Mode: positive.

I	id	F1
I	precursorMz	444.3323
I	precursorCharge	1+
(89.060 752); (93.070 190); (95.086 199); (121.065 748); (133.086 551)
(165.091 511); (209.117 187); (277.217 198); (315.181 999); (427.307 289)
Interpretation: [M+NH4]+ of C24H42O6; best candidate, uncertain: CC(C)(C)CC(C)(C)c1ccc(OCCOCCOCCOCCOCCO)cc1. Estimated probability 0.54. tR 10.3 min.
Candidates for C24H42O6 [M+NH4]+, with the chance of each: CC(C)(C)CC(C)(C)c1ccc(OCCOCCOCCOCCOCCO)cc1: 0.54; not listed: 0.46
Assigned peaks: 93.070 C7H9+; 95.086 C7H11+; 121.065 C8H9O+; 165.091 C10H13O2+; 209.117 C12H17O3+; 315.181 C16H27O6+; 427.307 C24H43O6+

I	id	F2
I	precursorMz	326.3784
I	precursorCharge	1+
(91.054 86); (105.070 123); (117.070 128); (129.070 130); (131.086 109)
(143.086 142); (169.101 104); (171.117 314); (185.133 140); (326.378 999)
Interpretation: Ion formula probably C22H48N+. The call may need more than this one scan. tR 10.3 min.

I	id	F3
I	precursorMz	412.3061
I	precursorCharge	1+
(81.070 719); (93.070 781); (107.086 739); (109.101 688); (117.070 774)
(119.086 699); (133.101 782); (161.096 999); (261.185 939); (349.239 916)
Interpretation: Ion formula probably C23H42NO5+. Estimated probability 0.53. tR 10.3 min.
Assigned peaks: 81.070 C6H9+; 93.070 C7H9+; 107.086 C8H11+; 109.101 C8H13+; 117.070 C9H9+; 119.086 C9H11+; 161.096 C11H13O+

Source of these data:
Source given for the study: Ocean Environmental Samples
Instrument: Q Exactive
Sample metadata: method: Q Exactive
Study: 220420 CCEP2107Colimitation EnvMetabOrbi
